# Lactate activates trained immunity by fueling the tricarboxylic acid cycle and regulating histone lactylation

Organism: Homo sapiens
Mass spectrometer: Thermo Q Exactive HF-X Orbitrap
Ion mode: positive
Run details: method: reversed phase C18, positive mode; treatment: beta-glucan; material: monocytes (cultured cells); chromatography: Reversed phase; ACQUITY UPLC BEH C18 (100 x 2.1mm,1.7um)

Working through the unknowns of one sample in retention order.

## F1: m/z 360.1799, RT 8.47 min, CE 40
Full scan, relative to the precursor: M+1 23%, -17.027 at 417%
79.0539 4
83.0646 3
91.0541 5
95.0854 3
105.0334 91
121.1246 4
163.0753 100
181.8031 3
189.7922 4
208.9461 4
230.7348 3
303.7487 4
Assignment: [M+NH4]+ of C20H22O5; best candidate, uncertain: Di(propylene glycol) dibenzoate, CC(COCC(C)OC(=O)c1ccccc1)OC(=O)c1ccccc1. Class: Benzene and substituted derivatives.
Structure candidates for C20H22O5 [M+NH4]+, most likely first: Di(propylene glycol) dibenzoate, CC(COCC(C)OC(=O)c1ccccc1)OC(=O)c1ccccc1 0.61 | 2-(2-benzoyloxypropoxy)propyl benzoate, CC(COC(=O)c1ccccc1)OCC(C)OC(=O)c1ccccc1 0.14 | 2-(1-benzoyloxypropan-2-yloxy)propyl benzoate, CC(COC(=O)c1ccccc1)OC(C)COC(=O)c1ccccc1 0.06 | 3-(3-benzoyloxypropoxy)propyl benzoate, O=C(OCCCOCCCOC(=O)c1ccccc1)c1ccccc1 0.04 | something else 0.15
Assigned peaks: 91.0541: C7H7+ | 105.0334: C7H5O+ | 163.0753: C10H11O2+ loss of C10H15NO3

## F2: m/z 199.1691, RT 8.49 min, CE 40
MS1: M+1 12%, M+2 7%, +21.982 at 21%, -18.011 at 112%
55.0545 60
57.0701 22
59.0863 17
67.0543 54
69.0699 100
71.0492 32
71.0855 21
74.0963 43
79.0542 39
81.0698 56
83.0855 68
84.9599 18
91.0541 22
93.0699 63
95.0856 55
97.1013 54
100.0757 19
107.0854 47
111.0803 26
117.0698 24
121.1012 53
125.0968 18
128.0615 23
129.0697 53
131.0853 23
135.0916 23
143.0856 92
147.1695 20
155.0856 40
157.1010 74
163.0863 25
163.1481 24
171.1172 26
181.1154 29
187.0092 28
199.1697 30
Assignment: [M+H]+ of C12H22O2; a weak lead is 5-Dodecanolide, CCCCCCCC1CCCC(=O)O1 or something close to it.
Structure candidates for C12H22O2 [M+H]+, most likely first: 5-Dodecanolide, CCCCCCCC1CCCC(=O)O1 0.25 | 7-Hexyloxepan-2-one, CCCCCCC1CCCCC(=O)O1 0.05 | gamma-Dodecalactone, CCCCCCCCC1CCC(=O)O1 0.04 | something else 0.66
Assigned peaks: 55.0545: C4H7+ loss of C8H16O2 | 57.0701: C4H9+ loss of C8H14O2 | 59.0863: C4H11+ loss of C8H12O2 | 67.0543: C5H7+ loss of C7H16O2 | 69.0699: C5H9+ loss of C7H14O2 | 71.0492: C4H7O+ loss of C8H16O | 71.0855: C5H11+ loss of C7H12O2 | 79.0542: C6H7+ loss of C6H16O2 | 81.0698: C6H9+ loss of C6H14O2 | 83.0855: C6H11+ loss of C6H12O2 | 91.0541: C7H7+ loss of C5H16O2 | 93.0699: C7H9+ loss of C5H14O2 | 95.0856: C7H11+ loss of C5H12O2 | 97.1013: C7H13+ loss of C5H10O2 | 107.0854: C8H11+ loss of C4H12O2 | 111.0803: C7H11O+ loss of C5H12O | 121.1012: C9H13+ loss of C3H10O2 | 125.0968: C8H13O+ loss of C4H10O | 163.1481: C12H19+ loss of 2 H2O | 199.1697: C12H23O2+ precursor

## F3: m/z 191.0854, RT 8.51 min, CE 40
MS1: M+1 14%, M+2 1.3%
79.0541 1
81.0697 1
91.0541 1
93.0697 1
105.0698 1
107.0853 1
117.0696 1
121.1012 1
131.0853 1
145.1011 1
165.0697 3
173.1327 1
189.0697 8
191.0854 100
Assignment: Ion formula probably C15H11+.

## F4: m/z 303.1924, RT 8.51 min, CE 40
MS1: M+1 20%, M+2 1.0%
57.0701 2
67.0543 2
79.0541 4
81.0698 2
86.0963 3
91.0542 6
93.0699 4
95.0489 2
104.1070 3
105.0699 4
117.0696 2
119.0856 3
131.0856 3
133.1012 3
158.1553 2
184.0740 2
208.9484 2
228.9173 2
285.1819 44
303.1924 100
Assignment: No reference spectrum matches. Formula candidates: C17H28NaO3+, score 0.15. Neutral losses: H2O to 285.1819. Fragments with one fitting formula: 133.1012 C10H13+, 119.0856 C9H11+, 105.0699 C8H9+, 104.1070 C5H14NO+, 93.0699 C7H9+, 91.0542 C7H7+, 86.0963 C5H12N+, 81.0698 C6H9+, 79.0541 C6H7+, 67.0543 C5H7+, 57.0701 C4H9+.

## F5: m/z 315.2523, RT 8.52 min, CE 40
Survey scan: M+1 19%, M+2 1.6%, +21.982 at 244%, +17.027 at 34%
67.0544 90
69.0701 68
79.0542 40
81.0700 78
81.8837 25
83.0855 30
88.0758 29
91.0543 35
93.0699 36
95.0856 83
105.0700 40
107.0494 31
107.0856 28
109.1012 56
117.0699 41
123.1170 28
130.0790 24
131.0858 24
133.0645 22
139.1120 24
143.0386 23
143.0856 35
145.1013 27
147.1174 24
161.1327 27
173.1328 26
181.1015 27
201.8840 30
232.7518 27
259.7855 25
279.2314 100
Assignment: Ion C18H35O4+, likely [M+H]+ of C18H34O4; structure open.
Assigned peaks: 67.0544: C5H7+ | 69.0701: C5H9+ | 79.0542: C6H7+ | 81.0700: C6H9+ | 83.0855: C6H11+ | 91.0543: C7H7+ | 93.0699: C7H9+ | 95.0856: C7H11+ | 105.0700: C8H9+ | 107.0494: C7H7O+ | 107.0856: C8H11+ | 109.1012: C8H13+ | 117.0699: C9H9+ loss of C9H26O4 | 123.1170: C9H15+ loss of C9H20O4 | 131.0858: C10H11+ loss of C8H24O4 | 133.0645: C9H9O+ loss of C9H26O3 | 139.1120: C9H15O+ loss of C9H20O3 | 143.0856: C11H11+ loss of C7H24O4 | 145.1013: C11H13+ loss of C7H22O4 | 147.1174: C11H15+ loss of C7H20O4 | 161.1327: C12H17+ loss of C6H18O4 | 173.1328: C13H17+ loss of C5H18O4 | 279.2314: C18H31O2+ loss of 2 H2O

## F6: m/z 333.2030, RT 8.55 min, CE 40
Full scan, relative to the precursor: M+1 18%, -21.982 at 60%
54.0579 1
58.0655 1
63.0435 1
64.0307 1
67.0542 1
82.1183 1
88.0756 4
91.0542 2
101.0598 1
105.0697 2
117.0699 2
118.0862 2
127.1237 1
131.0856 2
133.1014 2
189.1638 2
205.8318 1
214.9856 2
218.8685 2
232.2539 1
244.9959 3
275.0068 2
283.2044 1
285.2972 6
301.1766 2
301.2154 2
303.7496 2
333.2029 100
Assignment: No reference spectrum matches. Formula: undetermined. Neutral losses: CH4O to 301.1766. Fragments with one fitting formula: 133.1014 C10H13+, 131.0856 C10H11+, 127.1237 C7H15N2+, 118.0862 C5H12NO2+, 117.0699 C9H9+, 105.0697 C8H9+, 101.0598 C5H9O2+, 91.0542 C7H7+, 88.0756 C4H10NO+, 67.0542 C5H7+, 63.0435 C2H7O2+, 58.0655 C3H8N+.

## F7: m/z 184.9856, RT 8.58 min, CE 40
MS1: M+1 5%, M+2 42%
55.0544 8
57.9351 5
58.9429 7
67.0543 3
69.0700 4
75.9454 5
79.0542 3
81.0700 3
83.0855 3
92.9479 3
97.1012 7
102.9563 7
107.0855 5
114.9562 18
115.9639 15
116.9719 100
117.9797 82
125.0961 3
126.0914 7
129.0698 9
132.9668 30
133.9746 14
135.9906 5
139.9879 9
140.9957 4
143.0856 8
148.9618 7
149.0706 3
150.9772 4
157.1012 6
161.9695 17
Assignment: Reads as inorganic or metal-containing ion.

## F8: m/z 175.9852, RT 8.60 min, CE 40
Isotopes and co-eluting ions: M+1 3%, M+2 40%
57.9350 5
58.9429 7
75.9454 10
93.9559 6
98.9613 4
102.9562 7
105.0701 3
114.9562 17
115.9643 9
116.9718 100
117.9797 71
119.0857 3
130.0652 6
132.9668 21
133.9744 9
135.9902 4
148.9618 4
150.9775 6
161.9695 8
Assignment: Reads as inorganic or metal-containing ion.

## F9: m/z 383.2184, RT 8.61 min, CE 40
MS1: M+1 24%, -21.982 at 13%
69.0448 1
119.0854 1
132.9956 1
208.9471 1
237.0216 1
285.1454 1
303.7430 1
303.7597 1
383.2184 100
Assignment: The ion is C22H32NaO4+. This ion alone may not settle the call.

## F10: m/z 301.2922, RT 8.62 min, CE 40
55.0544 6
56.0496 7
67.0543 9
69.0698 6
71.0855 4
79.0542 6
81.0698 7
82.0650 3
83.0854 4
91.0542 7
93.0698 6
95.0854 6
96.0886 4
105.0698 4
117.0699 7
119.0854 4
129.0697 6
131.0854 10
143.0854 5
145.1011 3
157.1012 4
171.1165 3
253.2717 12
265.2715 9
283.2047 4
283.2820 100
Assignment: The ion is C18H38NO2+. What was isolated is the M+1 isotope of that ion. The spectrum may be mixed.

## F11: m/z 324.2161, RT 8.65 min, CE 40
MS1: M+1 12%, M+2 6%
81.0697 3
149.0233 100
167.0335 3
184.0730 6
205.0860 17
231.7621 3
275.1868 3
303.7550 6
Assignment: Ion C18H30NO4+, likely [M+NH4]+ of C18H26O4; structure open.
Structure candidates for C18H26O4 [M+NH4]+, most likely first: 1-O-butyl 2-O-hexyl benzene-1,2-dicarboxylate, CCCCCCOC(=O)c1ccccc1C(=O)OCCCC 0.18 | something else 0.82
Assigned peaks: 149.0233: C8H5O3+ loss of C10H25NO

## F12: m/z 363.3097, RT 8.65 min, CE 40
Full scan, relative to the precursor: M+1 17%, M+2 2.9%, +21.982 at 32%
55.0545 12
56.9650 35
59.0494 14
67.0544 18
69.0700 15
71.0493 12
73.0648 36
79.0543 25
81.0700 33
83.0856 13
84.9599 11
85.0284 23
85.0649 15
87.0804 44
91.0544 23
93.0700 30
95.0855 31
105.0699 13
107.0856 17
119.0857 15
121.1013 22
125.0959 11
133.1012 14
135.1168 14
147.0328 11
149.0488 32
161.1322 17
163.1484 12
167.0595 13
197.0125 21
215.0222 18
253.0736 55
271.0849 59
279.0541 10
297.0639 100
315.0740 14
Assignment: Ion formula probably C20H43O5+. The call may need more than this one scan.
Assigned peaks: 55.0545: C4H7+ | 59.0494: C3H7O+ | 67.0544: C5H7+ | 69.0700: C5H9+ | 71.0493: C4H7O+ | 73.0648: C4H9O+ | 79.0543: C6H7+ | 81.0700: C6H9+ | 83.0856: C6H11+ | 85.0284: C4H5O2+ | 85.0649: C5H9O+ | 87.0804: C5H11O+ | 91.0544: C7H7+ | 93.0700: C7H9+ | 95.0855: C7H11+ | 105.0699: C8H9+ | 107.0856: C8H11+ | 119.0857: C9H11+ | 121.1013: C9H13+ | 125.0959: C8H13O+ | 133.1012: C10H13+ | 135.1168: C10H15+ | 161.1322: C12H17+ | 163.1484: C12H19+

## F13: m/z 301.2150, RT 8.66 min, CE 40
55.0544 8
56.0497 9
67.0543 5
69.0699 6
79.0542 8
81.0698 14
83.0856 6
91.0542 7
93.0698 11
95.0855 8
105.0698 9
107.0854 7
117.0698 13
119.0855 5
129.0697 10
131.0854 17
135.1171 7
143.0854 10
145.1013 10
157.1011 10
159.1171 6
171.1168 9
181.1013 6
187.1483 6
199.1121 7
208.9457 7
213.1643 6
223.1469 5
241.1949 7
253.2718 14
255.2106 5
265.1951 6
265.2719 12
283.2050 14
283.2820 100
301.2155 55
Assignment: The ion is C20H29O2+. The spectrum may be mixed.

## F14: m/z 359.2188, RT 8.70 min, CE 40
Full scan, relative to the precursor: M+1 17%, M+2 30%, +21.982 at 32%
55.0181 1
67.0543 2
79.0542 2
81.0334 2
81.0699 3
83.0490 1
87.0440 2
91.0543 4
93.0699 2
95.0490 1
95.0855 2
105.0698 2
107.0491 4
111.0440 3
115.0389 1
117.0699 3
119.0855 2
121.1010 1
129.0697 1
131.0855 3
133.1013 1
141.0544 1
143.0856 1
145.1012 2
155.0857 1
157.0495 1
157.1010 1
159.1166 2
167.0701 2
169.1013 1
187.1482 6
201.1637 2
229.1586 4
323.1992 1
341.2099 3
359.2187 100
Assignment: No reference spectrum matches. Formula: undetermined. Neutral losses: H2O to 341.2099, 2 H2O to 323.1992. Fragments with one fitting formula: 159.1166 C12H15+, 157.1010 C12H13+, 155.0857 C12H11+, 145.1012 C11H13+, 143.0856 C11H11+, 133.1013 C10H13+, 131.0855 C10H11+, 129.0697 C10H9+, 121.1010 C9H13+, 119.0855 C9H11+, 117.0699 C9H9+, 115.0389 C5H7O3+, 107.0491 C7H7O+, 105.0698 C8H9+, 95.0855 C7H11+, 93.0699 C7H9+, 91.0543 C7H7+, 87.0440 C4H7O2+, 81.0699 C6H9+, 79.0542 C6H7+, 67.0543 C5H7+, 55.0181 C3H3O+.

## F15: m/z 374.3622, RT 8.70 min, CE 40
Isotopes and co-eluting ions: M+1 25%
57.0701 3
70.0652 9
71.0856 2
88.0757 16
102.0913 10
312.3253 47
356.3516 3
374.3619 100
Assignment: [M+H]+ of C22H47NO3; a weak lead is 2-[hexadecyl-[2-(2-hydroxyethoxy)ethyl]amino]ethanol, CCCCCCCCCCCCCCCCN(CCO)CCOCCO or something close to it.
Structure candidates for C22H47NO3 [M+H]+, most likely first: 2-[hexadecyl-[2-(2-hydroxyethoxy)ethyl]amino]ethanol, CCCCCCCCCCCCCCCCN(CCO)CCOCCO 0.61 | something else 0.39
Assigned peaks: 57.0701: C4H9+ | 70.0652: C4H8N+ | 88.0757: C4H10NO+ | 102.0913: C5H12NO+ | 312.3253: C20H42NO+ loss of C2H6O2 | 356.3516: C22H46NO2+ loss of H2O | 374.3619: C22H48NO3+ precursor

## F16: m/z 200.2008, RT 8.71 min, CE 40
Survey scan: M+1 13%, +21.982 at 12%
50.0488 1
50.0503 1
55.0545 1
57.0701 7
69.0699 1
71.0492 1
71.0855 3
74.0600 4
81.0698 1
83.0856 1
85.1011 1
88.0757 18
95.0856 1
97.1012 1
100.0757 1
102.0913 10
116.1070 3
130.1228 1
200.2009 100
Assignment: Likely Dodecanamide, CCCCCCCCCCCC(N)=O or a close isomer (C12H25NO, [M+H]+).
Structure candidates for C12H25NO [M+H]+, most likely first: Dodecanamide, CCCCCCCCCCCC(N)=O 0.76 | something else 0.24
Assigned peaks: 55.0545: C4H7+ loss of C8H19NO | 57.0701: C4H9+ loss of C8H17NO | 69.0699: C5H9+ loss of C7H17NO | 71.0492: C4H7O+ loss of C8H19N | 71.0855: C5H11+ loss of C7H15NO | 74.0600: C3H8NO+ loss of C9H18 | 83.0856: C6H11+ loss of C6H15NO | 85.1011: C6H13+ loss of C6H13NO | 88.0757: C4H10NO+ loss of C8H16 | 95.0856: C7H11+ loss of C5H15NO | 100.0757: C5H10NO+ loss of C7H16 | 102.0913: C5H12NO+ loss of C7H14 | 116.1070: C6H14NO+ loss of C6H12 | 130.1228: C7H16NO+ loss of C5H10 | 200.2009: C12H26NO+ precursor
